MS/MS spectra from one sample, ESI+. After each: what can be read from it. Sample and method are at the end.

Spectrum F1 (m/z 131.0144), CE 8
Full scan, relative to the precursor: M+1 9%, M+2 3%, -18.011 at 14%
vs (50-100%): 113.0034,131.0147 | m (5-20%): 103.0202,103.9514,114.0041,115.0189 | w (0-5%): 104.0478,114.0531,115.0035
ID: Precursor loses H2O to 113.0034, CO to 103.0202. No confident formula. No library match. tR 9.5 min.

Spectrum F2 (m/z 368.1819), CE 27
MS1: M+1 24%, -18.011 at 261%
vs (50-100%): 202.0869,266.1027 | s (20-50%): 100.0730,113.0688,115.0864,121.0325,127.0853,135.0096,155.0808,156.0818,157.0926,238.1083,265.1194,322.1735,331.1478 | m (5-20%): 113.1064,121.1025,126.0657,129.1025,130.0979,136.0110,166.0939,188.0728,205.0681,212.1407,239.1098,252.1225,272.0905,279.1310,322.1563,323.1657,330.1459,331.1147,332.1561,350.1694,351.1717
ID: Small ions: 127.0853 C6H11N2O+, 113.1064 C6H13N2+. No confident formula. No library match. tR 9.6 min.

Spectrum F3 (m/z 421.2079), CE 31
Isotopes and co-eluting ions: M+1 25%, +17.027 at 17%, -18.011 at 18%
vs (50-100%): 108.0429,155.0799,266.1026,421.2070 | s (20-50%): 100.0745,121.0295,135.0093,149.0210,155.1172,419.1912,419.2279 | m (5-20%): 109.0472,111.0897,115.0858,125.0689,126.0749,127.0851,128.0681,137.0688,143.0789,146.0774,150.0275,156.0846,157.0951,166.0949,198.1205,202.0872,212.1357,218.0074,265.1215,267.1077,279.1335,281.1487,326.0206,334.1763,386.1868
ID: Small ions: 155.0799 C7H11N2O2+, 127.0851 C6H11N2O+, 115.0858 C5H11N2O+, 100.0745 C5H10NO+. No confident formula. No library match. tR 10.5 min.

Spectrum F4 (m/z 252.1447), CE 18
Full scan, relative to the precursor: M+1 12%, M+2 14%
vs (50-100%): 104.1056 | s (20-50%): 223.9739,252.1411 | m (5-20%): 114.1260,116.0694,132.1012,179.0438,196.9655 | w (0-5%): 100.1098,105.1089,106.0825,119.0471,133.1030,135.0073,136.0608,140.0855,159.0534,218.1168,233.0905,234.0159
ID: Small ions: 132.1012 C6H14NO2+, 116.0694 C5H10NO2+, 104.1056 C5H14NO+. Commonly read as 104.1056 (choline), though other structures fit. No confident formula. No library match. tR 11.3 min.

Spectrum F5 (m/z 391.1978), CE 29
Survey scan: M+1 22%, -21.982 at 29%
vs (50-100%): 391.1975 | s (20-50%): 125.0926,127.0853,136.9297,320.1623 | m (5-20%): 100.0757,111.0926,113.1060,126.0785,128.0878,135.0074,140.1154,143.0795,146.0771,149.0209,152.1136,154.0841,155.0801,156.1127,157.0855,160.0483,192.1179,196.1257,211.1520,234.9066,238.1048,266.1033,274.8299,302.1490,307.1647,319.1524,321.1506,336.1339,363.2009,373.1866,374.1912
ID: Precursor loses H2O to 373.1866. Small ions: 155.0801 C7H11N2O2+, 127.0853 C6H11N2O+, 113.1060 C6H13N2+. No confident formula. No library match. tR 12.3 min.

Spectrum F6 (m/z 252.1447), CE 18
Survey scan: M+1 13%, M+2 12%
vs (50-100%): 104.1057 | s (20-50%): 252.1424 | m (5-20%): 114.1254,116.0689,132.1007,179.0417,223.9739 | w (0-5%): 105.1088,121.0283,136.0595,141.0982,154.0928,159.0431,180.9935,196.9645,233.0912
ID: Small ions: 132.1007 C6H14NO2+, 104.1057 C5H14NO+. Commonly read as 104.1057 (choline), though other structures fit. No confident formula. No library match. tR 12.3 min.

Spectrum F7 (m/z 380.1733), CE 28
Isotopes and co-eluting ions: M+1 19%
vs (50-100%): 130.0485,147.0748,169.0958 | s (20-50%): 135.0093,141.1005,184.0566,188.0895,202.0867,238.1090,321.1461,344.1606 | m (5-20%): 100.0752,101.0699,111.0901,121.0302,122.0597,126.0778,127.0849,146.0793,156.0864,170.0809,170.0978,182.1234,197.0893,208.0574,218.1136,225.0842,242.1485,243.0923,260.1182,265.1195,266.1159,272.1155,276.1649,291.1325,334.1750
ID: Small ions: 169.0958 C8H13N2O2+, 147.0748 C5H11N2O3+, 146.0793 C6H12NO3+, 130.0485 C5H8NO3+, 111.0901 C6H11N2+, 101.0699 C4H9N2O+, 100.0752 C5H10NO+. No confident formula. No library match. tR 12.5 min.

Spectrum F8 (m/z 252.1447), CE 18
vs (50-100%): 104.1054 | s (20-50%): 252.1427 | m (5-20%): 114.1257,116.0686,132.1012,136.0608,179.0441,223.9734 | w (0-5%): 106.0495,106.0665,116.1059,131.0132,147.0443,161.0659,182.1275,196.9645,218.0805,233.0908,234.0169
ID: Small ions: 136.0608 C5H6N5+, 132.1012 C6H14NO2+. No confident formula. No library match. tR 12.9 min.

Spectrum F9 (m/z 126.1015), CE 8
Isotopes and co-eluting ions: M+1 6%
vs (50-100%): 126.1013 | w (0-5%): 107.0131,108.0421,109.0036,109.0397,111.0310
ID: Ion formula probably C6H12N3+. tR 13.0 min.

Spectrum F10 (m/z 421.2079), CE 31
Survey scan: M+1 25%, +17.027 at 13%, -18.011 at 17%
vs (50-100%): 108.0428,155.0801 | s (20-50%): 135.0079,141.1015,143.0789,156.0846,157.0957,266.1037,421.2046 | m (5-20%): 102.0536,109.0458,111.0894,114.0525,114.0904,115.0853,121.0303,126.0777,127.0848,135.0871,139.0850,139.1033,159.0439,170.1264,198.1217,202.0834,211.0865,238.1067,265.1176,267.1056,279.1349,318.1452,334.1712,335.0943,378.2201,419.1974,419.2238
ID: Small ions: 157.0957 C7H13N2O2+, 155.0801 C7H11N2O2+, 141.1015 C7H13N2O+, 139.0850 C7H11N2O+, 115.0853 C5H11N2O+, 114.0904 C6H12NO+, 102.0536 C4H8NO2+. No confident formula. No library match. tR 13.1 min.

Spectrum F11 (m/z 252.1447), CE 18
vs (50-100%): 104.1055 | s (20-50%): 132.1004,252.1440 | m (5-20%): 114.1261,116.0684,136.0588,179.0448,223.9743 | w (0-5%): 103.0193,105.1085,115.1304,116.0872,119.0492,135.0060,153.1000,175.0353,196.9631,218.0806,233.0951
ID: Small ions: 132.1004 C6H14NO2+, 114.1261 C7H16N+, 104.1055 C5H14NO+. Commonly read as 104.1055 (choline), though other structures fit. No confident formula. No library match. tR 14.0 min.

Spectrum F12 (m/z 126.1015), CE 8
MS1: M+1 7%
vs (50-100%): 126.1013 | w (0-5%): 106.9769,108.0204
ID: Ion formula probably C6H12N3+. A better scan would help confirm this. tR 15.2 min.

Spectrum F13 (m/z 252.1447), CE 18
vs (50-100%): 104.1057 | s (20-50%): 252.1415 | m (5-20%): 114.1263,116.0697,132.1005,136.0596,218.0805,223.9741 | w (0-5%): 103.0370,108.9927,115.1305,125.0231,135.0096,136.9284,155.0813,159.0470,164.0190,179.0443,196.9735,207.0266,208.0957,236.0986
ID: Small ions: 132.1005 C6H14NO2+, 116.0697 C5H10NO2+, 114.1263 C7H16N+, 104.1057 C5H14NO+. Commonly read as 104.1057 (choline), though other structures fit. No confident formula. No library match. tR 15.4 min.

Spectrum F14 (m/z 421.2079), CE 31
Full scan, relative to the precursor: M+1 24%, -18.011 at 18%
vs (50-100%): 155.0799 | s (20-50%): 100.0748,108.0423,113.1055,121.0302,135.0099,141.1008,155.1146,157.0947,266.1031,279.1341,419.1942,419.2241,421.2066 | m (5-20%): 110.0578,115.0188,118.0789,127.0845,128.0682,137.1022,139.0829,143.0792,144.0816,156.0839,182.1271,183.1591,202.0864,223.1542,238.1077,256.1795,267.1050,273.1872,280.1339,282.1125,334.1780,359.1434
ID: Small ions: 155.0799 C7H11N2O2+, 141.1008 C7H13N2O+, 100.0748 C5H10NO+. No confident formula. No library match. tR 15.8 min.

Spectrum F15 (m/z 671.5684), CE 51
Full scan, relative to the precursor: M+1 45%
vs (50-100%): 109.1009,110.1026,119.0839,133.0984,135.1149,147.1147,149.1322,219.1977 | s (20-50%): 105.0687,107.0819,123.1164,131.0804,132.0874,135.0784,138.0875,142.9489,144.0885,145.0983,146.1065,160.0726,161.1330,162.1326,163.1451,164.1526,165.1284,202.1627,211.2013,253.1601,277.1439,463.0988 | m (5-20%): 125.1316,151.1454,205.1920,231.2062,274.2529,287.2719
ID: Composition C45H76NaO2+; not identified further. This ion alone may not settle the call. tR 17.6 min.

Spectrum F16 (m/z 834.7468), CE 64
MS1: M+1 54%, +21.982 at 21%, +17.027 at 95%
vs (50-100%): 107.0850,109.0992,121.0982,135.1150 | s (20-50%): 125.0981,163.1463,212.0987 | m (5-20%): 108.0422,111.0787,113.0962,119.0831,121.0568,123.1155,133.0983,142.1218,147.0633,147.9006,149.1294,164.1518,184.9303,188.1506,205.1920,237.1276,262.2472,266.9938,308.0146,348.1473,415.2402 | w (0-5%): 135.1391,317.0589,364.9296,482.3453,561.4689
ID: Small ions: 163.1463 C12H19+, 142.1218 C8H16NO+, 135.1150 C10H15+, 123.1155 C9H15+, 107.0850 C8H11+. No confident formula. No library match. tR 17.6 min.

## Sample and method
Organism or sample type: Homo sapiens
Instrument: Agilent 6550 QTOF
Sample: material: follicular fluid; method: HILIC positive mode; fertility status: Control; sample source: Follicular fluid
Study: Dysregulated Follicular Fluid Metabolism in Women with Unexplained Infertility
